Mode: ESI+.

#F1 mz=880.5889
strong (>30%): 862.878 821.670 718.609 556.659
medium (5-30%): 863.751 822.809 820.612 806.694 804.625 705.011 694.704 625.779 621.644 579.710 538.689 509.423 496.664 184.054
Ion formula probably C45H87NO13P+. Some main peaks are unassigned, so the spectrum may be mixed. Elutes at 50.3 min.

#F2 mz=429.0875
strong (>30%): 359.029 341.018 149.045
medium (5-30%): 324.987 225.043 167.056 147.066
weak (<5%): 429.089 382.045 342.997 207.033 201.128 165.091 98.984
Reads as siloxane background ion. (p = 0.95). Elutes at 50.4 min.

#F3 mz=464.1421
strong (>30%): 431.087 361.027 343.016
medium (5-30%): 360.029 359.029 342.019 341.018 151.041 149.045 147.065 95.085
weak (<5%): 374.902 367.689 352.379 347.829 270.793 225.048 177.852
Small ions: 149.045 C5H9O5+, 147.065 C6H11O4+, 95.085 C7H11+. No formula scored well. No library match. Elutes at 50.4 min.

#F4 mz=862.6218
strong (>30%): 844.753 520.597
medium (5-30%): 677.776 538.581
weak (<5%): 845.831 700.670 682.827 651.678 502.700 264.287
Composition C46H88NO13+; not identified further. This scan alone may not settle the call. Some main peaks are unassigned, so the spectrum may be mixed. Elutes at 50.5 min.

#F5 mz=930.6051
strong (>30%): 913.770 653.539 484.483 483.364 [C35H47O+] 470.424 469.354 [C27H49O6+] 286.992 [C9H5NO10+•]
medium (5-30%): 912.979 912.156 872.904 871.668 786.505 726.851 646.621 631.703 524.446 439.435 348.288
Ion formula probably C49H89NO13P+. (p = 0.56). Elutes at 50.6 min.

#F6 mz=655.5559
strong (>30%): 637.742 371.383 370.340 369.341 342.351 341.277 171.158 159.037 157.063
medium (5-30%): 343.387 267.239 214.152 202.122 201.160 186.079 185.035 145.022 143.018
Ion formula probably C43H73O4+. The selected precursor is its M+2 isotope peak. Elutes at 50.6 min.

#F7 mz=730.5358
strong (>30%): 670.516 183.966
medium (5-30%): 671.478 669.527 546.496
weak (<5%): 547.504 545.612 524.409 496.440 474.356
Ion formula probably C40H77NO8P+. This scan alone may not settle the call. Some main peaks are unassigned, so the spectrum may be mixed. Elutes at 50.7 min.

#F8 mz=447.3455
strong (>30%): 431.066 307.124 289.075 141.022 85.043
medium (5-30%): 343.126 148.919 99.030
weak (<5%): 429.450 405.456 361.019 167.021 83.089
Ion formula probably C28H47O4+. This scan alone may not settle the call. Some main peaks are unassigned, so the spectrum may be mixed. Elutes at 50.7 min.

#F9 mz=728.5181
strong (>30%): 728.523 [C38H76NNaO8P+ (precursor)] 669.448 [C35H67NaO8P+ loss of C3H9N] 545.456 523.474 [C33H63O4+] 146.982 [C2H5NaO4P+]
medium (5-30%): 670.454 546.458
weak (<5%): 524.477 500.312 478.331 472.282 450.299 441.240 413.208 239.238 211.207 184.074
Ion C38H76NNaO8P+, likely [M+Na]+ of C38H76NO8P; structure open. (p = 0.90). Elutes at 50.7 min.

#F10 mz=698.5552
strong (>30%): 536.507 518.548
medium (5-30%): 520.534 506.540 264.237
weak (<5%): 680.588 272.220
Composition C40H76NO8+; not identified further. This scan alone may not settle the call. Elutes at 50.8 min.

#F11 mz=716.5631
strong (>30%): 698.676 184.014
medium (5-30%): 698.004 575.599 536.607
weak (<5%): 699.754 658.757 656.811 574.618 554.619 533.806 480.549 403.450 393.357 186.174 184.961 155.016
Ion formula probably C40H78NO9+. This scan alone may not settle the call. Some main peaks are unassigned, so the spectrum may be mixed. Elutes at 50.9 min.

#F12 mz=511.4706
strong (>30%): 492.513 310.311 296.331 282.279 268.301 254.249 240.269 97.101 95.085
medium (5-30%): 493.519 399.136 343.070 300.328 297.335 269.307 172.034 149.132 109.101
Ion formula probably C32H63O4+. This scan alone may not settle the call. Elutes at 50.9 min.

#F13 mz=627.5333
strong (>30%): 627.535 [C41H71O4+ (precursor)] 341.305 [C21H41O3+]
medium (5-30%): 395.316 [C24H43O4+] 203.180 [C15H23+] 147.117 [C11H15+] 133.101 [C10H13+] 131.086 [C10H11+] 123.117 [C9H15+] 121.101 [C9H13+] 119.086 [C9H11+] 117.070 [C9H9+] 109.101 [C8H13+] 107.086 [C8H11+] 105.070 [C8H9+] 97.101 [C7H13+] 95.085 [C7H11+] 93.070 [C7H9+] 91.054 [C7H7+]
Ion formula probably C41H71O4+. Elutes at 50.9 min.

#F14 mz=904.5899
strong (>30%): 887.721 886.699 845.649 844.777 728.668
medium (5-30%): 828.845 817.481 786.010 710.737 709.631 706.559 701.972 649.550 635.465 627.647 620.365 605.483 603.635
Ion formula probably C47H87NO13P+. Some main peaks are unassigned, so the spectrum may be mixed. Elutes at 51.0 min.

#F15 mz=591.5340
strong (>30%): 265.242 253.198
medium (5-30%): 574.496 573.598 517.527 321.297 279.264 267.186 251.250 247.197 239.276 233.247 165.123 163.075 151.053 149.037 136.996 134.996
Composition C38H71O4+; not identified further. This scan alone may not settle the call. Some main peaks are unassigned, so the spectrum may be mixed. Elutes at 51.0 min.

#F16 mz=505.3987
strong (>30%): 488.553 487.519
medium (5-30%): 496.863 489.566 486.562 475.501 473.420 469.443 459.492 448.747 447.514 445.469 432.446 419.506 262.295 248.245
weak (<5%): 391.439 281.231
Composition C30H53N2O4+; not identified further. This scan alone may not settle the call. Some main peaks are unassigned, so the spectrum may be mixed. Elutes at 51.0 min.

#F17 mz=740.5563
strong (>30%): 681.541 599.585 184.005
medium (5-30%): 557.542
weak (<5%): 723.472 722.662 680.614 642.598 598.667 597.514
Ion formula probably C42H79NO7P+. This scan alone may not settle the call. Elutes at 51.2 min.

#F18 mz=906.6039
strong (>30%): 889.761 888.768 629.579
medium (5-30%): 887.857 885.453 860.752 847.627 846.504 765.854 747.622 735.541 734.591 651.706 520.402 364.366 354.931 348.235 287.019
Ion formula probably C47H89NO13P+. Some main peaks are unassigned, so the spectrum may be mixed. Elutes at 51.4 min.

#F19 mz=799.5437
strong (>30%): 461.265 [C21H43NaO7P+] 459.249 [C21H41NaO7P+] 341.306 [C21H41O3+] 339.290 [C21H39O3+] 120.966
medium (5-30%): 363.288 [C21H40NaO3+] 361.272 [C21H38NaO3+] 195.003 [C3H9NaO6P+]
weak (<5%): 443.254 441.239 367.321 313.274 285.279 265.253 222.014 184.074 109.101 95.086
Ion formula probably C42H81NaO10P+. Elutes at 51.4 min.

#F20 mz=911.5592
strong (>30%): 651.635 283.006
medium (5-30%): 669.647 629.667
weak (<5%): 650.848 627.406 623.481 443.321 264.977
Composition C47H85NaO13P+; not identified further. This scan alone may not settle the call. Elutes at 51.4 min.

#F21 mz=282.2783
strong (>30%): 282.280 [C18H36NO+ (precursor)] 265.253 [C18H33O+ loss of NH3] 247.243 [C18H31+ loss of H2O + NH3]
medium (5-30%): 163.149 156.139 [C9H18NO+] 149.133 [C11H17+] 142.123 [C8H16NO+] 135.117 [C10H15+] 128.107 [C7H14NO+] 125.096 [C8H13O+] 121.101 [C9H13+] 114.092 [C6H12NO+] 111.117 [C8H15+] 109.101 [C8H13+] 100.076 [C5H10NO+] 97.101 [C7H13+] 95.085 [C7H11+]
weak (<5%): 177.164
A weak lead: FA 18:1 amide, C18H35NO, [M+H]+. (p = 0.61). Elutes at 51.9 min.

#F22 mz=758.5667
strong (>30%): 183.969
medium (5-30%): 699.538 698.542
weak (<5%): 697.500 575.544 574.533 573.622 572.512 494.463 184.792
Composition C42H81NO8P+; not identified further. This scan alone may not settle the call. Some main peaks are unassigned, so the spectrum may be mixed. Elutes at 51.9 min.

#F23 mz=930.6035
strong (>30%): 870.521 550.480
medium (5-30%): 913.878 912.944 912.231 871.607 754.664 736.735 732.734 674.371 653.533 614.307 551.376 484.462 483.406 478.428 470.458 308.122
Ion formula probably C49H89NO13P+. This scan alone may not settle the call. Elutes at 51.9 min.

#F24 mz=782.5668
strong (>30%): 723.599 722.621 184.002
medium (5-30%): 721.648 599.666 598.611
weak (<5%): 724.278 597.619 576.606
Ion formula probably C44H81NO8P+. This scan alone may not settle the call. Elutes at 52.1 min.

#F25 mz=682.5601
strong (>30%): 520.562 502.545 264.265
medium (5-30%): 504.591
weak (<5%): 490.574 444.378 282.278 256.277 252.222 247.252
Ion formula probably C40H76NO7+. This scan alone may not settle the call. Elutes at 52.1 min.

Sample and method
Species: Homo sapiens
Mass spectrometer: LTQ Orbitrap Velos
Treatment: MERS-CoV delta4b mutant infection
Material: Calu-3 2B4 cells
Method: lipidomics, positive mode
Time: 12 hours
Dataset: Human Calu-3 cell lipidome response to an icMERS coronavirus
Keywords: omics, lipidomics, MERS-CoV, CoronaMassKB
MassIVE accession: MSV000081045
